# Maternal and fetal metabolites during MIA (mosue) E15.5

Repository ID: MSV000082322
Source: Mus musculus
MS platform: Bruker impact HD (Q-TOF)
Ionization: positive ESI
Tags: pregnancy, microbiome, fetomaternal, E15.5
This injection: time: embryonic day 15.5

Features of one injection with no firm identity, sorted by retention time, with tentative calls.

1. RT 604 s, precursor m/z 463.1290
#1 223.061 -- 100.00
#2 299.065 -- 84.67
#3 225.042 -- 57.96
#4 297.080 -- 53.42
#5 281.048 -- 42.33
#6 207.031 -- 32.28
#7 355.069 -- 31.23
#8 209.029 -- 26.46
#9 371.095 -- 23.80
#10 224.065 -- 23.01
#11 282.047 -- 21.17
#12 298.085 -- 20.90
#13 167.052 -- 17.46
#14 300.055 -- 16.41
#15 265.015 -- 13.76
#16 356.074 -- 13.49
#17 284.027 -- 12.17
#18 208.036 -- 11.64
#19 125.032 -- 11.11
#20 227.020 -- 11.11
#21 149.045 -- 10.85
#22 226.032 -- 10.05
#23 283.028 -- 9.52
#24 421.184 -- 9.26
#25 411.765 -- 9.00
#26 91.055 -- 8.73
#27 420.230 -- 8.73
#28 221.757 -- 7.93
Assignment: No confident formula. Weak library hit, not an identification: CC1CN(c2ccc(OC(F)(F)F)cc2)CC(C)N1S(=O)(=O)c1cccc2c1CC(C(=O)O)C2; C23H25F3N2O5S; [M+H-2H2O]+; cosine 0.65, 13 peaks.

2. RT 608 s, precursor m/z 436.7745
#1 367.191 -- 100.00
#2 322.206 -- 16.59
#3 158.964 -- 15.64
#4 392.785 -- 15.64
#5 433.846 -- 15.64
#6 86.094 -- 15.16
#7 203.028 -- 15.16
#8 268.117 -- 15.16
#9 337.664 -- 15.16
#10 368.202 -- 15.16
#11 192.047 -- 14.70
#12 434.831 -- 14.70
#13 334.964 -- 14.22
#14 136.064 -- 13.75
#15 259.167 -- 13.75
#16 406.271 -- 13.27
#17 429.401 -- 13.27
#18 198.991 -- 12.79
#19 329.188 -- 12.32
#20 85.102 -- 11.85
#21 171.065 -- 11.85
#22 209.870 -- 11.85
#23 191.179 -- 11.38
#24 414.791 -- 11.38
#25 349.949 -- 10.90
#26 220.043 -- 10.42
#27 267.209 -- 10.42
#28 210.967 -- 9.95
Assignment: Neutral losses: CO2 to 392.785. No confident formula. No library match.

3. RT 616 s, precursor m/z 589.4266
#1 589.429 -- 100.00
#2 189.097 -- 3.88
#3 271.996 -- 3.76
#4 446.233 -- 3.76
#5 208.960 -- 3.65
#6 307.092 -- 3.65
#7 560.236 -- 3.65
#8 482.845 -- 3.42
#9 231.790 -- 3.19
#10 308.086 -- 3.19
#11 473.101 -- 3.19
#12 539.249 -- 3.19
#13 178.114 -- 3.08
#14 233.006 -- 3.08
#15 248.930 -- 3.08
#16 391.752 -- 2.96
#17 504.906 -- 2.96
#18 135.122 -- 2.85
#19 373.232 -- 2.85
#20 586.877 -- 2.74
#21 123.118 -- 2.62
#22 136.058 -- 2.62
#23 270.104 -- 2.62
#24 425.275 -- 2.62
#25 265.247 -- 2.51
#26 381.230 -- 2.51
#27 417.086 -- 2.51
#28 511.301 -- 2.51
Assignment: Ion formula probably C30H62NaO9+. This ion alone may not settle the call.

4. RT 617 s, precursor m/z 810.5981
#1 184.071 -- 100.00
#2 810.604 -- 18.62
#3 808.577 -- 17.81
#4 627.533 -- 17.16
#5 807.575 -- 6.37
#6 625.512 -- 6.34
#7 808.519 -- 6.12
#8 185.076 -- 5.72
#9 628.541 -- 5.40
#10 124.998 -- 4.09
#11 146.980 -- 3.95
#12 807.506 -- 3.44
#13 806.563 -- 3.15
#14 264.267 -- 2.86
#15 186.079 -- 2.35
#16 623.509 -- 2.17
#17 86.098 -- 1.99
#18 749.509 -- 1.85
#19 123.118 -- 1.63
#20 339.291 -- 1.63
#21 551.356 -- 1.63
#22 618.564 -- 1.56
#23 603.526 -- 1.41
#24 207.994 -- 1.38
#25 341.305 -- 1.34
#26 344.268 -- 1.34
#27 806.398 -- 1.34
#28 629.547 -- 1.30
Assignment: Likely formula C46H84NO8P ([M+H]+, ion C46H85NO8P+). (p = 0.90).
Peaks:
  m/z 810.604 C46H85NO8P+ precursor
  m/z 627.533 C41H71O4+ loss of C5H14NO4P
  m/z 184.071 C5H15NO4P+
  m/z 124.998 C2H6O4P+

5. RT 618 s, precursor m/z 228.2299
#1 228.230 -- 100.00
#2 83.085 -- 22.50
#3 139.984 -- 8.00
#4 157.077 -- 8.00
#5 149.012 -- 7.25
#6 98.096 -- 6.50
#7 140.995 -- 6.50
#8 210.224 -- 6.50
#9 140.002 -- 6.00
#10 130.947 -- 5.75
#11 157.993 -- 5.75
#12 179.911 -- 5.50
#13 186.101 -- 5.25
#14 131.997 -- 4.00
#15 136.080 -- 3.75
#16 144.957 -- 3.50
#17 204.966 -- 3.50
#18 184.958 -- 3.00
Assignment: Ion formula probably C14H30NO+. A better scan would help confirm this.

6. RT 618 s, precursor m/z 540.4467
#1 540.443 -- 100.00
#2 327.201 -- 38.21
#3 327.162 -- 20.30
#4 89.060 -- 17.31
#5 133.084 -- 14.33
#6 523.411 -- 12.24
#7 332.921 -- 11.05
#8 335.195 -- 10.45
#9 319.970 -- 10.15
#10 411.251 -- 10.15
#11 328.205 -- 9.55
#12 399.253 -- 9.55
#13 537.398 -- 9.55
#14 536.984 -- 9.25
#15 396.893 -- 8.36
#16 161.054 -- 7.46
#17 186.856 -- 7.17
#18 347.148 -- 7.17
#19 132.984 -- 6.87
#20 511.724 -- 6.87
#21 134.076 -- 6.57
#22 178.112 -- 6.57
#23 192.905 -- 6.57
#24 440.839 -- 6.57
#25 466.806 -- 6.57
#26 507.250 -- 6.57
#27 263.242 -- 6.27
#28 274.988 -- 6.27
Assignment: Ion formula probably C28H62NO8+.

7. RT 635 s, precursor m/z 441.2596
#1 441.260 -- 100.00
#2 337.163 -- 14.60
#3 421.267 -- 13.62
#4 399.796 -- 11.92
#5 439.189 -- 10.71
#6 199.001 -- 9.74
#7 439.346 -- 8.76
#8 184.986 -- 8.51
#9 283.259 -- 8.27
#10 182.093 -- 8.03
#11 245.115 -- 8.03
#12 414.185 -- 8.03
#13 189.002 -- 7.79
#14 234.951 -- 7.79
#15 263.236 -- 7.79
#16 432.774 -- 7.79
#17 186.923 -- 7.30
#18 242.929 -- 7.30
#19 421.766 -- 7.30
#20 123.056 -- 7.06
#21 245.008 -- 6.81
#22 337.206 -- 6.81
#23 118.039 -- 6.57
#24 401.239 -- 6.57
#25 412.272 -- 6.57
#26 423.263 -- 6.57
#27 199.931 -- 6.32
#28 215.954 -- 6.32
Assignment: Ion formula probably C22H42KO6+. This ion alone may not settle the call.

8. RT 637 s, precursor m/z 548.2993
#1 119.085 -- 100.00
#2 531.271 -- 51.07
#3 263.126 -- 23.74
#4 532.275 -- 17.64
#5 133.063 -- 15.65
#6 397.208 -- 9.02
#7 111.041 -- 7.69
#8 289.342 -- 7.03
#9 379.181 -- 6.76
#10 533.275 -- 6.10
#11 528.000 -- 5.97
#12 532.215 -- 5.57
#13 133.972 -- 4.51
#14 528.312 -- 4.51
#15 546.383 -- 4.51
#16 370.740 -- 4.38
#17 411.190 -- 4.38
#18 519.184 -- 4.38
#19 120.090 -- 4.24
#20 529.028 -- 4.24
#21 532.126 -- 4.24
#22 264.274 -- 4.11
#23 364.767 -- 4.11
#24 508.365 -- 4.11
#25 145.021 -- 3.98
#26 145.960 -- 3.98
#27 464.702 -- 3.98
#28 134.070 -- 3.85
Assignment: Neutral losses: NH3 to 531.271. Ranked ion formulas (unconfirmed): C28H47NNaO6S+ (score 0.13, explains 69%). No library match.

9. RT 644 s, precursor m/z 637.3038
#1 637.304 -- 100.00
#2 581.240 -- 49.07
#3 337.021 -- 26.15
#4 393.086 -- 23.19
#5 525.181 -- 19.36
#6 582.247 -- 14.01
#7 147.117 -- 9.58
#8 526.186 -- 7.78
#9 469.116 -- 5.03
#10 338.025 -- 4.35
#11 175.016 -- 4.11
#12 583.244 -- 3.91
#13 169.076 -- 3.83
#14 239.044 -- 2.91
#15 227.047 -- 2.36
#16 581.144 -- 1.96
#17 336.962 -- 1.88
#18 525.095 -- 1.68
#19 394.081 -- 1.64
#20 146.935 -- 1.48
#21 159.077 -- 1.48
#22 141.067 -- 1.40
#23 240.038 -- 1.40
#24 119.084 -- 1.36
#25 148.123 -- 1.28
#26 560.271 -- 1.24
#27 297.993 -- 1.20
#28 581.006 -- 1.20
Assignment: Ion formula probably C33H51O8P2+. (p = 0.58).
Peaks:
  m/z 637.304 C33H51O8P2+ precursor
  m/z 581.240 C29H43O8P2+ loss of C4H8
  m/z 469.116 C21H27O8P2+ loss of C12H24
  m/z 393.086 C15H23O8P2+
  m/z 147.117 C11H15+
Chance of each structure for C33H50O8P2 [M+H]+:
  CC(C)(C)c1ccc(OP2(=O)OCC3(CO2)COP(=O)(Oc2ccc(C(C)(C)C)cc2C(C)(C)C)OC3)c(C(C)(C)C)c1 (0.31)
  none of these (0.69)

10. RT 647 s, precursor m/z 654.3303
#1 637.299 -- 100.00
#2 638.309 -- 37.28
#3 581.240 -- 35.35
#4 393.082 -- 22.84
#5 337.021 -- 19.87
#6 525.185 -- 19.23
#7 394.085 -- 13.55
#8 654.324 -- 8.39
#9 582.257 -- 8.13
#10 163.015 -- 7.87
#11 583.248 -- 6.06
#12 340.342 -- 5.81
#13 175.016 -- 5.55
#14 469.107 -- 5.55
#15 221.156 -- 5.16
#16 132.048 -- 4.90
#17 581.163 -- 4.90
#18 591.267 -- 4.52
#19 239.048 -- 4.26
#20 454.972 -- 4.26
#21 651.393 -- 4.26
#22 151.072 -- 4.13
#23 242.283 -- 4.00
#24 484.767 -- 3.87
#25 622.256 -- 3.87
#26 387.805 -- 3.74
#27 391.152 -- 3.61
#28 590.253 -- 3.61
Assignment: Ion formula probably C33H54NO8P2+. This spectrum alone may not be enough to confirm it. (p = 0.69).
Peaks:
  m/z 654.324 C33H54NO8P2+ precursor
  m/z 637.299 C33H51O8P2+ loss of NH3
  m/z 581.240 C29H43O8P2+ loss of C4H11N
  m/z 393.082 C15H23O8P2+
  m/z 242.283 C16H36N+
  m/z 163.015 C5H8O4P+
Chance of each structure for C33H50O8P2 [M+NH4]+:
  CC(C)(C)c1ccc(OP2(=O)OCC3(CO2)COP(=O)(Oc2ccc(C(C)(C)C)cc2C(C)(C)C)OC3)c(C(C)(C)C)c1 (0.34)
  none of these (0.66)

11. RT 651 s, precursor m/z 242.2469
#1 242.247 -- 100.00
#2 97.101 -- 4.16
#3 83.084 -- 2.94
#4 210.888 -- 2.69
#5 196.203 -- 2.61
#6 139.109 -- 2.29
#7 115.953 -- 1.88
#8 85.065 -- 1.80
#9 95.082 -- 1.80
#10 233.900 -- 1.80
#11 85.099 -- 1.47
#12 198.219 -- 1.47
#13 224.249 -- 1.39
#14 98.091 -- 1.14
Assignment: Ion formula probably C15H32NO+.

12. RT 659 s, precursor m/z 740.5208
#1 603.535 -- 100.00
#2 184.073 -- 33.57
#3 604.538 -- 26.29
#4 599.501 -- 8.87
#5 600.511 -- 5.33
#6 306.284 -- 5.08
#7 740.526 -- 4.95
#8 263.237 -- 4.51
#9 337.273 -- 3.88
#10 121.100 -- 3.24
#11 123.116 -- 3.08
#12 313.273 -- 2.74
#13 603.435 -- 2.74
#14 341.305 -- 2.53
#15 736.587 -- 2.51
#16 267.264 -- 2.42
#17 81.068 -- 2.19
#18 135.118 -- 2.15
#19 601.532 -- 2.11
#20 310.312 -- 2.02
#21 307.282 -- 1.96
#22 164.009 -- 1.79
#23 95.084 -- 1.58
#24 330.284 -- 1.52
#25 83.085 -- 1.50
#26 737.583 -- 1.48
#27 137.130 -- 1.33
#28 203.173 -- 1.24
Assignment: Ion formula probably C41H75NO8P+. (p = 0.84).
Peaks:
  m/z 740.526 C41H75NO8P+ precursor
  m/z 603.535 C39H71O4+ loss of C2H4NO4P
  m/z 599.501 C39H67O4+ loss of C2H8NO4P
  m/z 263.237 C18H31O+
  m/z 184.073 C5H15NO4P+

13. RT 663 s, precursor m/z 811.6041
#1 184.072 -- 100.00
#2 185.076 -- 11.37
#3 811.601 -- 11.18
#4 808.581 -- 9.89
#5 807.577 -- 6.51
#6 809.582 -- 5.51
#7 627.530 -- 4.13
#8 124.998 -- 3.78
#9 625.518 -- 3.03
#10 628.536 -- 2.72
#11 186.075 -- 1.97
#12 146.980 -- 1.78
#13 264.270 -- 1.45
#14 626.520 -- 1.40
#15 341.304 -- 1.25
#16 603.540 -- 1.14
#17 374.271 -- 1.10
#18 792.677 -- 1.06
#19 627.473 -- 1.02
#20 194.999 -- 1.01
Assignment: Probably PC 38:4, C46H84NO8P, as [M+H]+. The selected precursor is its M+1 isotope peak. (p = 0.82)

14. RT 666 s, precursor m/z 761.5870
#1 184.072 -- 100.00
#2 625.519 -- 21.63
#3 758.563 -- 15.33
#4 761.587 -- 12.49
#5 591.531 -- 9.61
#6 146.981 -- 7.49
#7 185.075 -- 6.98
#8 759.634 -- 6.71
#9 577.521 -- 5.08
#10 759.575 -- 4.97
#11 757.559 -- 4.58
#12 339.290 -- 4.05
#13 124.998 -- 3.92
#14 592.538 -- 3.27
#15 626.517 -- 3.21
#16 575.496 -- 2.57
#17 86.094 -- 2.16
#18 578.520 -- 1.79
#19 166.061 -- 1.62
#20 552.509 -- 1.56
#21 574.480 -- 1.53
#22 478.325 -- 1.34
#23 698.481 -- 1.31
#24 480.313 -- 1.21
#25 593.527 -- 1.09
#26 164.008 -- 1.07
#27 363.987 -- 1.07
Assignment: Ion formula probably C42H83NO8P+. The selected precursor is its M+1 isotope peak. (p = 0.58)

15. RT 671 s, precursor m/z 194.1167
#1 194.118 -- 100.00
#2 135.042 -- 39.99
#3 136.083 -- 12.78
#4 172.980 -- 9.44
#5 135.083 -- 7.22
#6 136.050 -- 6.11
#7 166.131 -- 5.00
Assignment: Ion formula probably C11H16NO2+. (p = 0.74).
Peaks:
  m/z 194.118 C11H16NO2+ precursor
  m/z 135.042 C8H7O2+ loss of C3H9N

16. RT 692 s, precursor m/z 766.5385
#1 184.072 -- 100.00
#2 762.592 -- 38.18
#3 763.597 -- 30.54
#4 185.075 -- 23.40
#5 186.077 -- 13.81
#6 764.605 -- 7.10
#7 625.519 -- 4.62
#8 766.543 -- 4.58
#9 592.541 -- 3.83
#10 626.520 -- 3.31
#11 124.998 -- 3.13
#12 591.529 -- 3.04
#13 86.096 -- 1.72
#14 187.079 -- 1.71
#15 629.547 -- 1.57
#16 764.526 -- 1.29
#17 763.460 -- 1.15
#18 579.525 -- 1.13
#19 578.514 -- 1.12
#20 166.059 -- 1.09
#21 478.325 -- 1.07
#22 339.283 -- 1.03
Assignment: Ion formula probably C43H77NO8P+.

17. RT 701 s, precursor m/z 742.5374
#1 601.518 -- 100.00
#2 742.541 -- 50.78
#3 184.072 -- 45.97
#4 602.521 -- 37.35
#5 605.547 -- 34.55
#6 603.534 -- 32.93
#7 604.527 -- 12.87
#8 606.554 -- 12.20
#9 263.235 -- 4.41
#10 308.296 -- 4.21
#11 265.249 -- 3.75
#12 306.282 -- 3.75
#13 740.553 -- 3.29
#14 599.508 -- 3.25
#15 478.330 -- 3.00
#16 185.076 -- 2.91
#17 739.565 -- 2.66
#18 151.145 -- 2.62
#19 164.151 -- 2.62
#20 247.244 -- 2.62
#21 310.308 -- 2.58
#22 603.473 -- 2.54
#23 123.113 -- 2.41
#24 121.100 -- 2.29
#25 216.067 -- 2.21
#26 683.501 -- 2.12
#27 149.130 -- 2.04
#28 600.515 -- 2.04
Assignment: Neutral losses: C2H8NO4P to 601.518. Ranked ion formulas (unconfirmed): C39H78NNaO8P+ (score 0.18, explains 86%). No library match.

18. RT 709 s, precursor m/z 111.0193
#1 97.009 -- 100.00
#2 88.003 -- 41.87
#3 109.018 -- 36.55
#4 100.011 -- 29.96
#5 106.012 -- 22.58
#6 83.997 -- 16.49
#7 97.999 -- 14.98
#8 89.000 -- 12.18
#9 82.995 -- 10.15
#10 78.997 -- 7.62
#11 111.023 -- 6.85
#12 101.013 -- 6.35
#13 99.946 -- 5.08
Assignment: Ion formula probably C2H8O3P+. A better scan would help confirm this. Some main peaks are unassigned, so the spectrum may be mixed.

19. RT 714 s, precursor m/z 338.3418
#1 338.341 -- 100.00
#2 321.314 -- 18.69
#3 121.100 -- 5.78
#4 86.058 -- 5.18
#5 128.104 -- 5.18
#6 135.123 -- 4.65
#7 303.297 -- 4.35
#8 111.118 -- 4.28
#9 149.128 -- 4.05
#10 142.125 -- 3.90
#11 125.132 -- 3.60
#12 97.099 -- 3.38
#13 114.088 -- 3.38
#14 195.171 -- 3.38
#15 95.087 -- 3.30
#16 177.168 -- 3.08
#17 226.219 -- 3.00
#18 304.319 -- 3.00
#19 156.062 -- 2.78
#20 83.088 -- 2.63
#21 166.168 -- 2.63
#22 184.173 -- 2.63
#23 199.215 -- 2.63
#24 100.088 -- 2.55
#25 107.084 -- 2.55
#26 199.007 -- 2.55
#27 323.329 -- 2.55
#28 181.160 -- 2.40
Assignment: Probably FA 22:1 amide, C22H43NO, as [M+H]+.
